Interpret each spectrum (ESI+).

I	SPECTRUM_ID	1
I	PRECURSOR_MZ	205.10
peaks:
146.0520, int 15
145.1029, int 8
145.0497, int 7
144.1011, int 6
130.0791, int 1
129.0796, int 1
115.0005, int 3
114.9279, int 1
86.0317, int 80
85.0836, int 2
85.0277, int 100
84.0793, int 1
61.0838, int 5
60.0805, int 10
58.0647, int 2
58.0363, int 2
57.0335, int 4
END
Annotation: Reads as inorganic or metal-containing ion. A better scan would help confirm this. (p = 0.78). It comes off at 85 s.

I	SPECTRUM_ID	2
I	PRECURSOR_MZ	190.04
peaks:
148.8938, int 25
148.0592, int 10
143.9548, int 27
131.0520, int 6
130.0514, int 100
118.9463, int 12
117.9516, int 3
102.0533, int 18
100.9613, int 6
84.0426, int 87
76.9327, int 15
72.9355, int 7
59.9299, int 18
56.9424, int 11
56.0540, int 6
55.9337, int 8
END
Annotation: Reads as inorganic or metal-containing ion. A better scan would help confirm this. (p = 0.78). It comes off at 86 s.

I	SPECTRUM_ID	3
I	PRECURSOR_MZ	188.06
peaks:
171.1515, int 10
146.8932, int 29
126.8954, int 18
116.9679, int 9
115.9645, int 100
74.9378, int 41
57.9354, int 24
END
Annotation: Reads as inorganic or metal-containing ion. A better scan would help confirm this. (p = 0.78). It comes off at 86 s.

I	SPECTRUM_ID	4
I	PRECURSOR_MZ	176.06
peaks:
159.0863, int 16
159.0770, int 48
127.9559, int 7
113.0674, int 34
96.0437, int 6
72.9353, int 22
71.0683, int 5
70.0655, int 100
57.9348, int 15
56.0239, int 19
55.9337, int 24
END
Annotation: Reads as inorganic or metal-containing ion. A better scan would help confirm this. (p = 0.78). It comes off at 86 s.

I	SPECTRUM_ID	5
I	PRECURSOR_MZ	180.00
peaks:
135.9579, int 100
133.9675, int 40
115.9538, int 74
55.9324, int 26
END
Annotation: Reads as inorganic or metal-containing ion. A better scan would help confirm this. (p = 0.78). It comes off at 85 s.

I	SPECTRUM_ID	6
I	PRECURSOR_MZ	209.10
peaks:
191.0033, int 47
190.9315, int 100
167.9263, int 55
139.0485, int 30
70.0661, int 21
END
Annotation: Reads as inorganic or metal-containing ion. A better scan would help confirm this. (p = 0.78). It comes off at 85 s.

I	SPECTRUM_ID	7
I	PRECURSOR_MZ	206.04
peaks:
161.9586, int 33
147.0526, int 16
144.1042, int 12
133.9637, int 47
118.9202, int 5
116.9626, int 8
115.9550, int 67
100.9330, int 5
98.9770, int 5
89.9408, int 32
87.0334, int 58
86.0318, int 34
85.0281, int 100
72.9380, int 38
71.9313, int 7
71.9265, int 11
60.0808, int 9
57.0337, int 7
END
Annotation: Reads as inorganic or metal-containing ion. (p = 0.80). It comes off at 86 s.

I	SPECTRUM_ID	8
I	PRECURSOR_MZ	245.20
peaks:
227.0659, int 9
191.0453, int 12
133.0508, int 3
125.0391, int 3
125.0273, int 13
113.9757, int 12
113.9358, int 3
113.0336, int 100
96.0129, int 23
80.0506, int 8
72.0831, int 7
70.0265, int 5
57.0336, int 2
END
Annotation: Reads as inorganic or metal-containing ion. A better scan would help confirm this. (p = 0.78). It comes off at 85 s.

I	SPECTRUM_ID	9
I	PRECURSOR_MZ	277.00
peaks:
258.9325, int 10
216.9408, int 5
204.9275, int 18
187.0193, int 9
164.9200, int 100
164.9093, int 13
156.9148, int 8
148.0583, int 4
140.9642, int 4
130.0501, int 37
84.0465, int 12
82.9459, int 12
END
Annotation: Reads as inorganic or metal-containing ion. A better scan would help confirm this. (p = 0.78). It comes off at 85 s.

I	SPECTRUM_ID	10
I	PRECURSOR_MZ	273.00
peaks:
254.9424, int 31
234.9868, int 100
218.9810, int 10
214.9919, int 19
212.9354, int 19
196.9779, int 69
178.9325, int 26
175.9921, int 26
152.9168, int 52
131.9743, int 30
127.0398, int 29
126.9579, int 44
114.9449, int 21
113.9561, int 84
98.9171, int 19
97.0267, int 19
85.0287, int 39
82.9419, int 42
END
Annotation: Reads as inorganic or metal-containing ion. A better scan would help confirm this. (p = 0.78). It comes off at 85 s.

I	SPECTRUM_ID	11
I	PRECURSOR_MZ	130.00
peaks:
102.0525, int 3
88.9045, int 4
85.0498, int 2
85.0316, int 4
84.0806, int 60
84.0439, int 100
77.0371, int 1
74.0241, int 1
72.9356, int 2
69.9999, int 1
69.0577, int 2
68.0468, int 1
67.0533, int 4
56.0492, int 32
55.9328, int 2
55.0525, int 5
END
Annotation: Reads as inorganic or metal-containing ion. A better scan would help confirm this. (p = 0.78). It comes off at 85 s.

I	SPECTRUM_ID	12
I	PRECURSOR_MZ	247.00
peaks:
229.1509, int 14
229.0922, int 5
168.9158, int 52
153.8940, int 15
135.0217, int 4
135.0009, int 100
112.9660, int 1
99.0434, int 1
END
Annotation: Reads as inorganic or metal-containing ion. A better scan would help confirm this. (p = 0.78). It comes off at 85 s.

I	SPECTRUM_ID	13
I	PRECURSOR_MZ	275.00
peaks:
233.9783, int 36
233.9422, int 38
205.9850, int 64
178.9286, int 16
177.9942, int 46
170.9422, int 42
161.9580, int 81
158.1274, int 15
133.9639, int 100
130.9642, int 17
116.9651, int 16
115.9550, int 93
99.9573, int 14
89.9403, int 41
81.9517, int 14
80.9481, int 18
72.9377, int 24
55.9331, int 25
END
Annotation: Reads as inorganic or metal-containing ion. A better scan would help confirm this. (p = 0.78). It comes off at 85 s.

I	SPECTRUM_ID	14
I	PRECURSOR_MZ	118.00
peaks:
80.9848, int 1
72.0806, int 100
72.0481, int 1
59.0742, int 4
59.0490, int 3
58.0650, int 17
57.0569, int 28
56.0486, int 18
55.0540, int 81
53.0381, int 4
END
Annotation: Reads as inorganic or metal-containing ion. A better scan would help confirm this. (p = 0.78). It comes off at 84 s.

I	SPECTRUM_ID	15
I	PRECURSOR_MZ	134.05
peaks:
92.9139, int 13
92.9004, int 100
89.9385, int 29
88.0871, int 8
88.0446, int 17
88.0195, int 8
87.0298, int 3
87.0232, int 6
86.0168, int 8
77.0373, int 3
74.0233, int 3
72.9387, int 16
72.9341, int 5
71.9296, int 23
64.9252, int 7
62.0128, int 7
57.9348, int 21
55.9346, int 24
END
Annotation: Reads as inorganic or metal-containing ion. (p = 0.80). It comes off at 86 s.

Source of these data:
Organism or sample type: Mus musculus
Mass spectrometer: ABI Sciex 5600 TripleTOF
Study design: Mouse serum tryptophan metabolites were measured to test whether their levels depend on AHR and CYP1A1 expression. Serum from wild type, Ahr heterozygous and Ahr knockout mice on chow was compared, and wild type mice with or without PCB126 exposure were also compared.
Treatment: none (chow diet)
Genotype: wild type
Material: serum
Run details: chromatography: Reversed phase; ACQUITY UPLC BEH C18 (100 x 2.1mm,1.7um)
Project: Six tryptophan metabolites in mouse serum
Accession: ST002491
